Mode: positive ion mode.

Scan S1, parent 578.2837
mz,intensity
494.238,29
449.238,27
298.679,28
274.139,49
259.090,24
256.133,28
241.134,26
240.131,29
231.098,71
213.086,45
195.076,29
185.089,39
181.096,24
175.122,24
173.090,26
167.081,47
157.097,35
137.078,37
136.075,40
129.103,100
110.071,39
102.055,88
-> Precursor loses C5H7NO3 to 449.238. Fragments with one fitting formula: 102.055 C4H8NO2+. Formula: undetermined. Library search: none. Elutes at 2.9 min.

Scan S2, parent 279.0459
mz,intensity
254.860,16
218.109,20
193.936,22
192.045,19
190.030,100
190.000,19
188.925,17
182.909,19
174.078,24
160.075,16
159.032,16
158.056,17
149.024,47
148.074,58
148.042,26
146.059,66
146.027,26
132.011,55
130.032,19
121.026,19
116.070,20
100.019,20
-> Fragments with one fitting formula: 116.070 C5H10NO2+. Formula: undetermined. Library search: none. Elutes at 1.0 min.

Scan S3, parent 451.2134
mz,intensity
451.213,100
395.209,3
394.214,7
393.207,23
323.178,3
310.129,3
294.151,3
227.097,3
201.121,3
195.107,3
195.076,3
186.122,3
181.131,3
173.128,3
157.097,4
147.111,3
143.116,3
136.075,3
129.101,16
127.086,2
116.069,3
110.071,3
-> Fragments with one fitting formula: 147.111 C6H15N2O2+, 116.069 C5H10NO2+. Formula: undetermined. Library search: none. Elutes at 3.3 min.

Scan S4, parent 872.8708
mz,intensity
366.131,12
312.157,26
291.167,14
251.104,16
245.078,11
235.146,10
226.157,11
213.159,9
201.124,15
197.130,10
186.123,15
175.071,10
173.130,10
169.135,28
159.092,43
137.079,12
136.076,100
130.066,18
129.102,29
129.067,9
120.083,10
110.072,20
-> Fragments with one fitting formula: 136.076 C8H10NO+, 130.066 C9H8N+. Often a marker: 136.076 (tyrosine immonium), 130.066 (indole methylene); isomers are possible. Formula: undetermined. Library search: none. Elutes at 5.5 min.

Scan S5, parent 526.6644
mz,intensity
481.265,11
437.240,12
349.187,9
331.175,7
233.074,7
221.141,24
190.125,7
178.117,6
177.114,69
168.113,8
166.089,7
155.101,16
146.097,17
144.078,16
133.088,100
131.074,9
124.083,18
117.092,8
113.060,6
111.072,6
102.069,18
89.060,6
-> Fragments with one fitting formula: 146.097 C10H12N+, 117.092 C6H13O2+, 89.060 C4H9O2+. Formula: undetermined. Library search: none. Elutes at 5.4 min.

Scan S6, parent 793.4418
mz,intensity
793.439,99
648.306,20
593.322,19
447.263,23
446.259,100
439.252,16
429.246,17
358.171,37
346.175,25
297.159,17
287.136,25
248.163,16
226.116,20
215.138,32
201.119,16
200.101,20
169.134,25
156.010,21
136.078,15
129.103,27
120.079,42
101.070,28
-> Fragments with one fitting formula: 101.070 C4H9N2O+. Formula: undetermined. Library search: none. Elutes at 3.5 min.

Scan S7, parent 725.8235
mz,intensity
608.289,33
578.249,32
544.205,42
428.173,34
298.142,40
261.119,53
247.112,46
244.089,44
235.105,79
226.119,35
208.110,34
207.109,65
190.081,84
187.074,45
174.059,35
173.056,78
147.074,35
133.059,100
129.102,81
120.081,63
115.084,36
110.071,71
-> Formula: undetermined. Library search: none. Elutes at 4.3 min.

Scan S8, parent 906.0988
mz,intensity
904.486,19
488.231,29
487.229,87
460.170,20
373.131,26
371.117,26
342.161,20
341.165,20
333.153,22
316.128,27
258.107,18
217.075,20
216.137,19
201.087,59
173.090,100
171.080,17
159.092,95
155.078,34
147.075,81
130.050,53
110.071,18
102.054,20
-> Fragments with one fitting formula: 147.075 C5H11N2O3+, 130.050 C5H8NO3+, 102.054 C4H8NO2+. Formula: undetermined. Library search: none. Elutes at 4.3 min.

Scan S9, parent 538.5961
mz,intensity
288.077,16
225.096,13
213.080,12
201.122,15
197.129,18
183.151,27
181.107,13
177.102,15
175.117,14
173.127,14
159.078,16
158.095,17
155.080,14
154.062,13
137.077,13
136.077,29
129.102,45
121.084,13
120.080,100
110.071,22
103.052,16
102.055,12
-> Fragments with one fitting formula: 102.055 C4H8NO2+. Formula: undetermined. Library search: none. Elutes at 4.3 min.

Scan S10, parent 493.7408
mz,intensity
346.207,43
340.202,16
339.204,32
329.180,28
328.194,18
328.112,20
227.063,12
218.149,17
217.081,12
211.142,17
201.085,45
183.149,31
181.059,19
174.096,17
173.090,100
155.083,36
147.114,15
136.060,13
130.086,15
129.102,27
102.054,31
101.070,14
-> Fragments with one fitting formula: 102.054 C4H8NO2+, 101.070 C4H9N2O+. Formula: undetermined. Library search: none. Elutes at 2.6 min.

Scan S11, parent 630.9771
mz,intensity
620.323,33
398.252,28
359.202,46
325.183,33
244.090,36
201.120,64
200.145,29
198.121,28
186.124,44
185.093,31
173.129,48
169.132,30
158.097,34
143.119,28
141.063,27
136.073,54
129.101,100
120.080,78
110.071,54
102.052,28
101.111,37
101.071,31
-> Fragments with one fitting formula: 101.071 C4H9N2O+. Formula: undetermined. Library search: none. Elutes at 4.6 min.

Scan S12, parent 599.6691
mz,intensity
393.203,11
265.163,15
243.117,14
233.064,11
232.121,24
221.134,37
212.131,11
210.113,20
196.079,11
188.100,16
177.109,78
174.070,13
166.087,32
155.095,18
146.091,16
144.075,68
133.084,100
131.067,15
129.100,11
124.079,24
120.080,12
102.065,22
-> Fragments with one fitting formula: 146.091 C5H12N3O2+, 144.075 C5H10N3O2+. Formula: undetermined. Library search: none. Elutes at 5.5 min.

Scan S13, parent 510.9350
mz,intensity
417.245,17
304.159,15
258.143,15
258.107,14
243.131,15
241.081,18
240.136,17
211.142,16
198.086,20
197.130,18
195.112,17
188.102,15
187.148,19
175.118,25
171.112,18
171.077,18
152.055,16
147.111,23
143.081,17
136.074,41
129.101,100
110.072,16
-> Fragments with one fitting formula: 147.111 C6H15N2O2+. Formula: undetermined. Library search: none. Elutes at 3.0 min.

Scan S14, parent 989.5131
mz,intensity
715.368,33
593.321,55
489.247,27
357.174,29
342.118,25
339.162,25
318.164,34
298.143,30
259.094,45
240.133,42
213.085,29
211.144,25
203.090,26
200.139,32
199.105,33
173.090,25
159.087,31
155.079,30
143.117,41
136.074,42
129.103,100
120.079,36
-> Formula: undetermined. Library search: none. Elutes at 5.7 min.

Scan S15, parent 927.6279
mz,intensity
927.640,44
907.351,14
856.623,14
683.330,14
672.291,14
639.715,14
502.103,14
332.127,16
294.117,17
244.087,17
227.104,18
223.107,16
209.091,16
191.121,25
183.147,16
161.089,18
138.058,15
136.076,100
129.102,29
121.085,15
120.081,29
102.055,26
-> Fragments with one fitting formula: 121.085 C5H13O3+, 102.055 C4H8NO2+. Formula: undetermined. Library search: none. Elutes at 4.0 min.

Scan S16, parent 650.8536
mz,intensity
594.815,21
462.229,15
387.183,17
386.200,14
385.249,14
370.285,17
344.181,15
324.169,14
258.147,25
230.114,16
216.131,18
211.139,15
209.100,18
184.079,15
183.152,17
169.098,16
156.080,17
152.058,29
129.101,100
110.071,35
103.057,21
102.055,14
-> Fragments with one fitting formula: 102.055 C4H8NO2+. Formula: undetermined. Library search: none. Elutes at 2.8 min.

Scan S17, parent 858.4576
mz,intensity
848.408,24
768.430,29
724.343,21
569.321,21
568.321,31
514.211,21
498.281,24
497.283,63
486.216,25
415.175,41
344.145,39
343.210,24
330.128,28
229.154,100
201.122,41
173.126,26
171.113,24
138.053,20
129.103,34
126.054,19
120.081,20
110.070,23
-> Formula: undetermined. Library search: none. Elutes at 4.8 min.

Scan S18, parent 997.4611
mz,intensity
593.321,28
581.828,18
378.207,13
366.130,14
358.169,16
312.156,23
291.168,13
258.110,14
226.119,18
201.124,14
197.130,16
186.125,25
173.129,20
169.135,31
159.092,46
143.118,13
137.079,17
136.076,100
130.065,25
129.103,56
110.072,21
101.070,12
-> Fragments with one fitting formula: 143.118 C7H15N2O+, 130.065 C9H8N+, 101.070 C4H9N2O+. Often a marker: 130.065 (indole methylene); isomers are possible. Formula: undetermined. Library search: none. Elutes at 5.4 min.

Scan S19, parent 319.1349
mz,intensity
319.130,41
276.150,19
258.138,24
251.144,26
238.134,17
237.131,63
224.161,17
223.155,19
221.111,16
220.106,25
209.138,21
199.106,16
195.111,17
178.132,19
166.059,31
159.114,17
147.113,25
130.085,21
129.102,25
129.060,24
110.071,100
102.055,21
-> Fragments with one fitting formula: 102.055 C4H8NO2+. Formula: undetermined. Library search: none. Elutes at 1.6 min.

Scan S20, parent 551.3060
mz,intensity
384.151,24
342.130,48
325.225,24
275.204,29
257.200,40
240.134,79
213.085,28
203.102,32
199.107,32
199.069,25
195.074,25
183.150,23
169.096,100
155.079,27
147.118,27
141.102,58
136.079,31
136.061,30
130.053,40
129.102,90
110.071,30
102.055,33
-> Fragments with one fitting formula: 102.055 C4H8NO2+. Formula: undetermined. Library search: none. Elutes at 2.8 min.

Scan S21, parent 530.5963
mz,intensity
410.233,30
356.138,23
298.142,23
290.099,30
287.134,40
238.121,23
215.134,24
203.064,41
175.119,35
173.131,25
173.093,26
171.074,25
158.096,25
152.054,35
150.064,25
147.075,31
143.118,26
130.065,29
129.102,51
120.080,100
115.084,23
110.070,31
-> Fragments with one fitting formula: 158.096 C11H12N+, 147.075 C5H11N2O3+, 130.065 C9H8N+. Often a marker: 130.065 (indole methylene); isomers are possible. Formula: undetermined. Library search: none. Elutes at 3.0 min.

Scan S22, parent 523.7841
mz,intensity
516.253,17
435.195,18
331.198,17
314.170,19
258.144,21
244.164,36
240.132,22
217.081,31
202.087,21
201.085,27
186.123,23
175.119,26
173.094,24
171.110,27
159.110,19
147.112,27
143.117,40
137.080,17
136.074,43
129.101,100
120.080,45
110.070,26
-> Formula: undetermined. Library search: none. Elutes at 3.3 min.

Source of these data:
Organism: Homo sapiens
Acquired on: maXis
Material: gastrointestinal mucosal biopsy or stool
Method: aqueous extract, maXis
Study: Human dataset
Keywords: Human, Gastrointestinal tract
